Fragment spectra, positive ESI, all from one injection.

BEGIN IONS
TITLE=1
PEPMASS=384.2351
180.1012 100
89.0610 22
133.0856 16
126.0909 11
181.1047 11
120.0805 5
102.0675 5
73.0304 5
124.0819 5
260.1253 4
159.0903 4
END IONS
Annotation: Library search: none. No confident formula. Fragments with one fitting formula: 133.0856 C6H13O3+, 126.0909 C7H12NO+, 120.0805 C8H10N+. Commonly read as 133.0856 (polyethylene glycol unit), though other structures fit. RT = 3.7 min

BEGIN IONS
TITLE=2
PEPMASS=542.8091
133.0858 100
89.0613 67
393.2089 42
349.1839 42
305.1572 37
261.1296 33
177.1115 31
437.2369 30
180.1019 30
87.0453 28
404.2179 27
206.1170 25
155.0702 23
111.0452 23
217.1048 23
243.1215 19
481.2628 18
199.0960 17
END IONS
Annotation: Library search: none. No confident formula. Fragments with one fitting formula: 155.0702 C8H11O3+, 133.0858 C6H13O3+. Commonly read as 133.0858 (polyethylene glycol unit), though other structures fit. RT = 3.7 min

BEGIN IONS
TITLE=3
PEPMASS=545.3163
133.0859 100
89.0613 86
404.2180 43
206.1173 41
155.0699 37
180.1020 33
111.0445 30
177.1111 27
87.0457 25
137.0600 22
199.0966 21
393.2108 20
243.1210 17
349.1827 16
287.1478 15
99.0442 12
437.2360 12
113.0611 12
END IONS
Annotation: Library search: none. No confident formula. Fragments with one fitting formula: 155.0699 C8H11O3+, 137.0600 C8H9O2+, 133.0859 C6H13O3+, 111.0445 C6H7O2+, 99.0442 C5H7O2+. Commonly read as 133.0859 (polyethylene glycol unit), though other structures fit. RT = 3.8 min

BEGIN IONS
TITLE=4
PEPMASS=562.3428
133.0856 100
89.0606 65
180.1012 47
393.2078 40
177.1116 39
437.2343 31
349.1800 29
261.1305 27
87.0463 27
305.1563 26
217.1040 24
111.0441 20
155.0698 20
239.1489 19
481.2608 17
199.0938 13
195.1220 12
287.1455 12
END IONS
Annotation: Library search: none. No confident formula. Fragments with one fitting formula: 155.0698 C8H11O3+, 133.0856 C6H13O3+, 111.0441 C6H7O2+. Commonly read as 133.0856 (polyethylene glycol unit), though other structures fit. RT = 3.8 min

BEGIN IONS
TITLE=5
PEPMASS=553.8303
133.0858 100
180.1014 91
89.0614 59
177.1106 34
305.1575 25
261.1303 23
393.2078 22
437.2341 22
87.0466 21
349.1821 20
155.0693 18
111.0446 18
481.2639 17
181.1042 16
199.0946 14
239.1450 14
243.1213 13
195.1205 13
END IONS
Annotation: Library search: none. No confident formula. Fragments with one fitting formula: 133.0858 C6H13O3+. Commonly read as 133.0858 (polyethylene glycol unit), though other structures fit. RT = 3.8 min

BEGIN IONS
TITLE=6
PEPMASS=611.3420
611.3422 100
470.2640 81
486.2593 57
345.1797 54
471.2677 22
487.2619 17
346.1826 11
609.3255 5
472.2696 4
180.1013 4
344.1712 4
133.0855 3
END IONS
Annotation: Ion formula probably C33H47N4O7+. RT = 3.8 min.
Peak assignments: 344.1712: C16H26NO7+; 345.1797: C19H25N2O4+; 470.2640: C26H36N3O5+; 486.2593: C26H36N3O6+; 611.3422: C33H47N4O7+ (precursor)

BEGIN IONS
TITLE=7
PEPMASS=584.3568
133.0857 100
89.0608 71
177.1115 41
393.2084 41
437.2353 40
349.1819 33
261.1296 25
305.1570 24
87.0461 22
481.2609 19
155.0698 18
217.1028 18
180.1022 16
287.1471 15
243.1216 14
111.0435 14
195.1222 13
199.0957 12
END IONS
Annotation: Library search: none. No confident formula. Fragments with one fitting formula: 155.0698 C8H11O3+, 133.0857 C6H13O3+. Commonly read as 133.0857 (polyethylene glycol unit), though other structures fit. RT = 3.8 min

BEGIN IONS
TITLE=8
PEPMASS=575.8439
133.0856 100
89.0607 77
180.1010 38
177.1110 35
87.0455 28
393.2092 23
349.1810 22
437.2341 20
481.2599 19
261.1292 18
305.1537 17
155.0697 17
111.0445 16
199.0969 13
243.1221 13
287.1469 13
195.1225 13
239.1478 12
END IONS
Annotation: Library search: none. No confident formula. Fragments with one fitting formula: 133.0856 C6H13O3+, 111.0445 C6H7O2+. Commonly read as 133.0856 (polyethylene glycol unit), though other structures fit. RT = 3.8 min

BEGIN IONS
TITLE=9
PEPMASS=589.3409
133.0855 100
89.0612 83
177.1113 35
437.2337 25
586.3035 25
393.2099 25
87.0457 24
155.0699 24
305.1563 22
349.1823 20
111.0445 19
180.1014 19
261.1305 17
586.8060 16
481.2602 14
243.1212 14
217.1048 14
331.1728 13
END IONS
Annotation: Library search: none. No confident formula. Fragments with one fitting formula: 155.0699 C8H11O3+, 133.0855 C6H13O3+, 111.0445 C6H7O2+. Commonly read as 133.0855 (polyethylene glycol unit), though other structures fit. RT = 3.8 min

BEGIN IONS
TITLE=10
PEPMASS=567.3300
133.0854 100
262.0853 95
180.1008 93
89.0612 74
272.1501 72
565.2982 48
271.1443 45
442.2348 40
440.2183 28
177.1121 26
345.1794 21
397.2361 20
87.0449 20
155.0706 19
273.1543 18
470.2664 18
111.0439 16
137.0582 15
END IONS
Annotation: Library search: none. No confident formula. Fragments with one fitting formula: 155.0706 C8H11O3+, 133.0854 C6H13O3+, 111.0439 C6H7O2+. Commonly read as 133.0854 (polyethylene glycol unit), though other structures fit. RT = 3.8 min

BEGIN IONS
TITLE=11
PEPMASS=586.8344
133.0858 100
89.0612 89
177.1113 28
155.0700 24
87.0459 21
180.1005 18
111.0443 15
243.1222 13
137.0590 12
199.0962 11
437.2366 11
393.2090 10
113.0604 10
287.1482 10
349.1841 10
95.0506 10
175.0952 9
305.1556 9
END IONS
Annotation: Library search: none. No confident formula. Fragments with one fitting formula: 155.0700 C8H11O3+, 133.0858 C6H13O3+, 111.0443 C6H7O2+. Commonly read as 133.0858 (polyethylene glycol unit), though other structures fit. RT = 3.8 min

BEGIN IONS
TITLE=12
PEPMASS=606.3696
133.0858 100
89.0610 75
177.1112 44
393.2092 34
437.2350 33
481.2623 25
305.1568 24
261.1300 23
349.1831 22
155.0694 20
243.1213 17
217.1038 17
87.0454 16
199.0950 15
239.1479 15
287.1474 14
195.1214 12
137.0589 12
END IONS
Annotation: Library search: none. No confident formula. Fragments with one fitting formula: 133.0858 C6H13O3+. Commonly read as 133.0858 (polyethylene glycol unit), though other structures fit. RT = 3.9 min

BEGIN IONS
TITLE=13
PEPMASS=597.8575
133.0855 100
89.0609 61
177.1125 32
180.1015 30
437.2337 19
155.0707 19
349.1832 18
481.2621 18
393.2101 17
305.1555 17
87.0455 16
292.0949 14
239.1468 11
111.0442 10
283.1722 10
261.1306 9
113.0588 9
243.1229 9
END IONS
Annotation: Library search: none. No confident formula. Fragments with one fitting formula: 133.0855 C6H13O3+, 111.0442 C6H7O2+. Commonly read as 133.0855 (polyethylene glycol unit), though other structures fit. RT = 3.9 min

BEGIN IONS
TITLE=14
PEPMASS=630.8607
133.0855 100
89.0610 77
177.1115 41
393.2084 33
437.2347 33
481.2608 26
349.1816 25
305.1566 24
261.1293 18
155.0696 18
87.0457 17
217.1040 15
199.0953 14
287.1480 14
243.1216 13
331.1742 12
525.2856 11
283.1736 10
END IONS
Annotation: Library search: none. No confident formula. Fragments with one fitting formula: 133.0855 C6H13O3+. Commonly read as 133.0855 (polyethylene glycol unit), though other structures fit. RT = 3.9 min

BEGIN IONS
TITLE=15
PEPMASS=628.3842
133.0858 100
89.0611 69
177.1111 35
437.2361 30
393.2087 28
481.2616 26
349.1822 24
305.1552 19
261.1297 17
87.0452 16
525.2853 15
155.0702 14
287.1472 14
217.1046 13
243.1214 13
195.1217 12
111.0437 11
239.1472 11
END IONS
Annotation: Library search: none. No confident formula. Fragments with one fitting formula: 155.0702 C8H11O3+, 133.0858 C6H13O3+, 111.0437 C6H7O2+. Commonly read as 133.0858 (polyethylene glycol unit), though other structures fit. RT = 3.9 min

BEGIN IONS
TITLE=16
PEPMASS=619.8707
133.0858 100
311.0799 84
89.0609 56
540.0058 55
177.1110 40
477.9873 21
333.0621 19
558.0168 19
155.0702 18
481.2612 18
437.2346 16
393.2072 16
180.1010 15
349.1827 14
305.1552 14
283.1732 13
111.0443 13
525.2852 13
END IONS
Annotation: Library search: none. No confident formula. Fragments with one fitting formula: 155.0702 C8H11O3+, 133.0858 C6H13O3+, 111.0443 C6H7O2+. Commonly read as 133.0858 (polyethylene glycol unit), though other structures fit. RT = 3.9 min

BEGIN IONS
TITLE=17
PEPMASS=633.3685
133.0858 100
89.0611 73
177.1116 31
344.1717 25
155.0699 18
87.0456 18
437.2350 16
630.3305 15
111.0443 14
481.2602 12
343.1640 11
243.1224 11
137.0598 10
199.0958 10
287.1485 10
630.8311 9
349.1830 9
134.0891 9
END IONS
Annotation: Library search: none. No confident formula. Fragments with one fitting formula: 155.0699 C8H11O3+, 137.0598 C8H9O2+, 133.0858 C6H13O3+, 111.0443 C6H7O2+. Commonly read as 133.0858 (polyethylene glycol unit), though other structures fit. RT = 3.9 min

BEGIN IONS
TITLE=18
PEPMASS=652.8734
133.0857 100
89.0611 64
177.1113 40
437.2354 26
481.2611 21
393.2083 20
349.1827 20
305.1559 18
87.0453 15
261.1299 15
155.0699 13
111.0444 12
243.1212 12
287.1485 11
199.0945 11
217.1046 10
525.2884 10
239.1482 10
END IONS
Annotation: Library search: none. No confident formula. Fragments with one fitting formula: 155.0699 C8H11O3+, 133.0857 C6H13O3+, 111.0444 C6H7O2+. Commonly read as 133.0857 (polyethylene glycol unit), though other structures fit. RT = 3.9 min

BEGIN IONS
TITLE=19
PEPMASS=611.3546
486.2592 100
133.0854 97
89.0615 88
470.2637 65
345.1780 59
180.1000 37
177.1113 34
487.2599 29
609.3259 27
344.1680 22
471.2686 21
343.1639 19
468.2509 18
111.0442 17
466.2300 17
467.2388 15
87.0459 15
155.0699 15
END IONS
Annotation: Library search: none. No confident formula. Fragments with one fitting formula: 155.0699 C8H11O3+, 133.0854 C6H13O3+, 111.0442 C6H7O2+. Commonly read as 133.0854 (polyethylene glycol unit), though other structures fit. RT = 3.9 min

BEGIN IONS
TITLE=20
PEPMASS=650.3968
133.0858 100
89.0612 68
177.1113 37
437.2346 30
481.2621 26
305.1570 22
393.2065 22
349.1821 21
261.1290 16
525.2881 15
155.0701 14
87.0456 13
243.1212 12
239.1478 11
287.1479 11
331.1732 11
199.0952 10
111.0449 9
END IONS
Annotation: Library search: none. No confident formula. Fragments with one fitting formula: 155.0701 C8H11O3+, 133.0858 C6H13O3+. Commonly read as 133.0858 (polyethylene glycol unit), though other structures fit. RT = 3.9 min

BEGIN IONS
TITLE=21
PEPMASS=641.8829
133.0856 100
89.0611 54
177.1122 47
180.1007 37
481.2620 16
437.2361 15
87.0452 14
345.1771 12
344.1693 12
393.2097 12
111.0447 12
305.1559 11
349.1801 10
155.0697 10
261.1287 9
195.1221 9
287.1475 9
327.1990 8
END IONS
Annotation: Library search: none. No confident formula. Fragments with one fitting formula: 133.0856 C6H13O3+. Commonly read as 133.0856 (polyethylene glycol unit), though other structures fit. RT = 4.0 min

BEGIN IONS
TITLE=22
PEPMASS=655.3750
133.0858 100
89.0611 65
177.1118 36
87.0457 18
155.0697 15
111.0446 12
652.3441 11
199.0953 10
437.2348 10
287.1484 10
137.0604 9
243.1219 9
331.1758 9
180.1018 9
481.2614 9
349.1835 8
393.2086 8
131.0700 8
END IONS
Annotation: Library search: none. No confident formula. Fragments with one fitting formula: 133.0858 C6H13O3+, 131.0700 C6H11O3+, 111.0446 C6H7O2+. Commonly read as 133.0858 (polyethylene glycol unit), though other structures fit. RT = 4.0 min

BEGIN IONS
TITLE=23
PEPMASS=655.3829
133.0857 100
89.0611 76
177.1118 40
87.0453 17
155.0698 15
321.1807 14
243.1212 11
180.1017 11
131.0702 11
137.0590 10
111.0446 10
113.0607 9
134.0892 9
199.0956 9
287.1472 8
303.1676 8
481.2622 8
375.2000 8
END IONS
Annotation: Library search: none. No confident formula. Fragments with one fitting formula: 155.0698 C8H11O3+, 133.0857 C6H13O3+, 131.0702 C6H11O3+. Commonly read as 133.0857 (polyethylene glycol unit), though other structures fit. RT = 4.0 min

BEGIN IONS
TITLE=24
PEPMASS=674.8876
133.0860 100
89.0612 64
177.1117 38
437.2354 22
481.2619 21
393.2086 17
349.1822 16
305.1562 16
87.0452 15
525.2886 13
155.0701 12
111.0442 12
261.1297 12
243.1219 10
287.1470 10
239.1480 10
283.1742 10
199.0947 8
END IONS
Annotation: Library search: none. No confident formula. Fragments with one fitting formula: 155.0701 C8H11O3+, 133.0860 C6H13O3+, 111.0442 C6H7O2+. Commonly read as 133.0860 (polyethylene glycol unit), though other structures fit. RT = 4.0 min

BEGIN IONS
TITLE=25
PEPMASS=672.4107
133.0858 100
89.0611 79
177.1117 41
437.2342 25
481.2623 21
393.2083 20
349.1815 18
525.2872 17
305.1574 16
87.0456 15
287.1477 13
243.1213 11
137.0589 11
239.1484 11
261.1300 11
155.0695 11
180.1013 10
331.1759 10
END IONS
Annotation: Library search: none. No confident formula. Fragments with one fitting formula: 133.0858 C6H13O3+. Commonly read as 133.0858 (polyethylene glycol unit), though other structures fit. RT = 4.0 min

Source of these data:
Organism: Homo sapiens
MS platform: maXis
Preparation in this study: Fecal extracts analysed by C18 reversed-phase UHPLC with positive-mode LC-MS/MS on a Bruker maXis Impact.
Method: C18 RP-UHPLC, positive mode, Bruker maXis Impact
Time: baseline
Material: feces
Treatment: baseline before ketone supplementation
Data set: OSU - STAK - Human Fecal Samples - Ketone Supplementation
